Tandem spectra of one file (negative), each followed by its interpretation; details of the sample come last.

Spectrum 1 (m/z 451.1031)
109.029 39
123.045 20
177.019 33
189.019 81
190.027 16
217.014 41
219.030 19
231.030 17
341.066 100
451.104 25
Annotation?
Likely formula C24H20O9 ([M-H]-, ion C24H19O9-). Class: Flavonoids. CE 27.5.
Candidates for C24H20O9 [M-H]-, with the chance of each: Cinchonain-Ib, O=C1CC(c2ccc(O)c(O)c2)c2c(cc(O)c3c2OC(c2ccc(O)c(O)c2)C(O)C3)O1 (0.30); cinchonain Id, O=C1CC(c2ccc(O)c(O)c2)c2c(O)cc3c(c2O1)CC(O)C(c1ccc(O)c(O)c1)O3 (0.21); O=C1CC(c2ccc(O)c(O)c2)c2c(cc3c(c2O)CC(O)C(c2ccc(O)c(O)c2)O3)O1 (0.05); not listed (0.44)
Annotated peaks: 451.104 C24H19O9- precursor; 341.066 C18H13O7-; 231.030 C12H7O5-; 219.030 C11H7O5-; 190.027 C10H6O4-•; 177.019 C9H5O4-; 123.045 C7H7O2-; 109.029 C6H5O2-

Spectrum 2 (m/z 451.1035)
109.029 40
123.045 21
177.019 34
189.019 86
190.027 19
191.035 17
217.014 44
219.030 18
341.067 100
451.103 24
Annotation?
Likely formula C24H20O9 ([M-H]-, ion C24H19O9-). Class: Flavonoids. CE 27.5.
Candidates for C24H20O9 [M-H]-, with the chance of each: Cinchonain-Ib, O=C1CC(c2ccc(O)c(O)c2)c2c(cc(O)c3c2OC(c2ccc(O)c(O)c2)C(O)C3)O1 (0.30); cinchonain Id, O=C1CC(c2ccc(O)c(O)c2)c2c(O)cc3c(c2O1)CC(O)C(c1ccc(O)c(O)c1)O3 (0.21); O=C1CC(c2ccc(O)c(O)c2)c2c(cc3c(c2O)CC(O)C(c2ccc(O)c(O)c2)O3)O1 (0.05); not listed (0.44)
Annotated peaks: 451.103 C24H19O9- precursor; 341.067 C18H13O7-; 219.030 C11H7O5-; 191.035 C10H7O4-; 190.027 C10H6O4-•; 177.019 C9H5O4-; 123.045 C7H7O2-; 109.029 C6H5O2-

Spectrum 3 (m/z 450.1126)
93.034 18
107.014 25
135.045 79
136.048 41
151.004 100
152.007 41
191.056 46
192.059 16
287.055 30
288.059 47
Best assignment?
Fragments with one fitting formula: 93.034 C6H5O-. Possible markers: 93.034 (phenolate). No formula scored well. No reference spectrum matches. CE 27.5.

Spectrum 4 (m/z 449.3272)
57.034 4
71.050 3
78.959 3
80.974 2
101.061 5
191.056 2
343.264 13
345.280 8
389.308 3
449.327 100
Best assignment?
Ion formula probably C27H45O5-. Class: Steroids and steroid derivatives. CE 27.5.
Annotated peaks: 449.327 C27H45O5- precursor; 345.280 C23H37O2-; 343.264 C23H35O2-; 101.061 C5H9O2-; 71.050 C4H7O-; 57.034 C3H5O-

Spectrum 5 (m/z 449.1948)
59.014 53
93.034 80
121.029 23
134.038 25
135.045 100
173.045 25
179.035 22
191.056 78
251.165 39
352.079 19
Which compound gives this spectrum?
Fragments with one fitting formula: 93.034 C6H5O-, 59.014 C2H3O2-. Possible markers: 93.034 (phenolate). Tentative formulas, best first: C27H29O6- (85% of fragment height); C19H33N2O8S- (85% of fragment height). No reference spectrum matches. CE 27.5.

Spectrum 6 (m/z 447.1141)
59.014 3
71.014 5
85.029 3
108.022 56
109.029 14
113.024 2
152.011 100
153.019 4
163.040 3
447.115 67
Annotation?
[M-H]- of C18H24O13; a weak lead is O=C(O)c1cc(OC2OC(CO)C(O)C(O)C2OC2OCC(O)(CO)C2O)ccc1O or something close to it. Class: Organooxygen compounds. CE 27.5.
Candidates for C18H24O13 [M-H]-, with the chance of each: O=C(O)c1cc(OC2OC(CO)C(O)C(O)C2OC2OCC(O)(CO)C2O)ccc1O (0.64); not listed (0.36)
Annotated peaks: 447.115 C18H23O13- precursor; 152.011 C7H4O4-•; 109.029 C6H5O2-; 108.022 C6H4O2-•; 71.014 C3H3O2-

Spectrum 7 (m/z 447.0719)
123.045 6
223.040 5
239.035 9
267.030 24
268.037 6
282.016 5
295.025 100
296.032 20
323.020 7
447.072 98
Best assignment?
[M-H]- of C24H16O9, probably Mururin A, O=c1cc2oc3cc4c(c5oc(O)cc(c2cc1O)c35)CC(O)C(c1ccc(O)c(O)c1)O4. CE 27.5.
Candidates for C24H16O9 [M-H]-, with the chance of each: Mururin A, O=c1cc2oc3cc4c(c5oc(O)cc(c2cc1O)c35)CC(O)C(c1ccc(O)c(O)c1)O4 (0.75); not listed (0.25)

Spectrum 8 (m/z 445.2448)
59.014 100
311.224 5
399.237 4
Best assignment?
Ion formula probably C22H37O9-. CE 27.5.
Annotated peaks: 399.237 C21H35O7-; 59.014 C2H3O2-

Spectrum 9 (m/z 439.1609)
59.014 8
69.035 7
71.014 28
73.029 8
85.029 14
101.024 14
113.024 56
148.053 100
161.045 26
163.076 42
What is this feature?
Ion formula probably C21H27O10-. CE 27.5.
Annotated peaks: 163.076 C10H11O2-; 161.045 C6H9O5-; 148.053 C9H8O2-•; 113.024 C5H5O3-; 101.024 C4H5O3-; 85.029 C4H5O2-; 73.029 C3H5O2-; 71.014 C3H3O2-; 69.035 C4H5O-; 59.014 C2H3O2-

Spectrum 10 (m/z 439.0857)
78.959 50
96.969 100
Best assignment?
Ion formula probably C12H24O15P-. CE 27.5.
Annotated peaks: 96.969 H2O4P-; 78.959 O3P-

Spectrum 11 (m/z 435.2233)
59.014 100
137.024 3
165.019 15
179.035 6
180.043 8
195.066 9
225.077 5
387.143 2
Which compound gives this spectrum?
Tentative formulas, best first: C20H35O10- (91% of fragment height). Under C20H35O10-: main product ions: 225.077 C11H13O5-, 195.066 C10H11O4-, 179.035 C9H7O4-, 165.019 C8H5O4-, 59.014 C2H3O2-. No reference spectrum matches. CE 27.5.

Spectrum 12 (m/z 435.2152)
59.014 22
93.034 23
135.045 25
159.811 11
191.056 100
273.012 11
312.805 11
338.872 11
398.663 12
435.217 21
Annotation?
Fragments with one fitting formula: 93.034 C6H5O-, 59.014 C2H3O2-. Possible markers: 93.034 (phenolate). Tentative formulas, best first: C20H36O8P- (60% of fragment height). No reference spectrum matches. CE 27.5.

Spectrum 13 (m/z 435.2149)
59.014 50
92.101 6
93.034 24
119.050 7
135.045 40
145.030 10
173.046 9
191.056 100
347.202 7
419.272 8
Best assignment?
Tentative formulas, best first: C20H36O8P- (80% of fragment height). The first would be C20H37O8P as [M-H]-. Under C20H36O8P-: fragments: 173.046 C7H9O5-, 145.030 C9H5O2-, 135.045 C8H7O2-, 119.050 C8H7O-, 93.034 C6H5O-, 59.014 C2H3O2-. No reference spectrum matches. CE 27.5.

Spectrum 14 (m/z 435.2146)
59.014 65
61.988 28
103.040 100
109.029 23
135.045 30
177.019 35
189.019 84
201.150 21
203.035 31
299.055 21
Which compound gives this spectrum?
Tentative formulas, best first: C20H36O8P- (87% of fragment height). Under C20H36O8P-: fragment formulas: 203.035 C11H7O4-, 201.150 C11H21O3-, 177.019 C9H5O4-, 135.045 C8H7O2-, 109.029 C6H5O2-, 103.040 C4H7O3-, 59.014 C2H3O2-. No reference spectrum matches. CE 27.5.

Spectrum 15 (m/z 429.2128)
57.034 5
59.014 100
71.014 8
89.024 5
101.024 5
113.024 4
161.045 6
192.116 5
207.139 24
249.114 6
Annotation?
Likely formula C21H34O9 ([M-H]-, ion C21H33O9-). CE 27.5.
Annotated peaks: 249.114 C14H17O4-; 207.139 C13H19O2-; 161.045 C6H9O5-; 113.024 C5H5O3-; 101.024 C4H5O3-; 89.024 C3H5O3-; 71.014 C3H3O2-; 59.014 C2H3O2-; 57.034 C3H5O-

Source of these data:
Study organism: Nerium oleander
MS platform: Q Exactive
Project: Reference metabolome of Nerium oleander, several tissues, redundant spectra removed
